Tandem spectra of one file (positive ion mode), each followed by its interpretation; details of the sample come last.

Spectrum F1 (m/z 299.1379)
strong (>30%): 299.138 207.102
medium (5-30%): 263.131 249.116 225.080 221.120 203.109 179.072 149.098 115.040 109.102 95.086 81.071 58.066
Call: Tentative composition C17H19N2O3+. A better scan would help confirm this. Estimated probability 0.72. Retention time: 3.4 min.

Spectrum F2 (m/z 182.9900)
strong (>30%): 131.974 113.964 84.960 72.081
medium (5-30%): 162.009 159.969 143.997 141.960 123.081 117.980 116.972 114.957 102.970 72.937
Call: Reads as inorganic or metal-containing ion. Estimated probability 0.80. Retention time: 3.4 min.

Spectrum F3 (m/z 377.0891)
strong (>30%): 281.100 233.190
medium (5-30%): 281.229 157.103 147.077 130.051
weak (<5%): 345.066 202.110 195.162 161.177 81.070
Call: The ion is C14H18N4NaO5S+. Another ion of the same compound would help confirm this. Some main peaks are unassigned, so the spectrum may be mixed. Retention time: 3.4 min.

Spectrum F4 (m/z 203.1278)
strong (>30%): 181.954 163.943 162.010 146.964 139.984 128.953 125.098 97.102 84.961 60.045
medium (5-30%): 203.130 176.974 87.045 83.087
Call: The ion is C10H19O4+. A better scan would help confirm this. Some main peaks are unassigned, so the spectrum may be mixed. Retention time: 3.4 min.

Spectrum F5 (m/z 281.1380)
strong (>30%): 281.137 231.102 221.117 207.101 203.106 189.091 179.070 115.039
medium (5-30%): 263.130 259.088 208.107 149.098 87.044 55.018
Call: Neutral losses: C2H4O2 to 221.117. Tentative composition C15H21O5+. Estimated probability 0.89. Retention time: 3.4 min.

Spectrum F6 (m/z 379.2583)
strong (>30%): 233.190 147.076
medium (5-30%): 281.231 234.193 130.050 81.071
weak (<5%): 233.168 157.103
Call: Small ions: 130.050 C5H8NO3+, 81.071 C6H9+. Candidate ion formulas, none certain: C21H35N2O4+, score 0.70. The first would be C21H34N2O4 as [M+H]+. Retention time: 3.4 min.

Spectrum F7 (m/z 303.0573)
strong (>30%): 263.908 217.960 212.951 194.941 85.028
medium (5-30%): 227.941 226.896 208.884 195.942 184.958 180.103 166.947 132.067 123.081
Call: Reads as inorganic or metal-containing ion. Estimated probability 0.80. Retention time: 3.4 min.

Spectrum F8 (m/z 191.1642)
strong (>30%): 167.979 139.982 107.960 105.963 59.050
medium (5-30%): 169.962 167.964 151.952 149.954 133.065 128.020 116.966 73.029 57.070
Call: Tentative composition C10H23O3+. Some main peaks are unassigned, so the spectrum may be mixed. Retention time: 3.4 min.

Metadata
Source: Homo sapiens
Mass spectrometer: Q Exactive
Preparation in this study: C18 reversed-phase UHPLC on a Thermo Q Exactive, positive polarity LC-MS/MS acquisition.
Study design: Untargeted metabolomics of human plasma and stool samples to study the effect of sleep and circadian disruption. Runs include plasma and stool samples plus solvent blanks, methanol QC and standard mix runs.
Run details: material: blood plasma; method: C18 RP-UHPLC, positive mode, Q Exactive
Project: ONR HumanStudy
Tags: Sleep
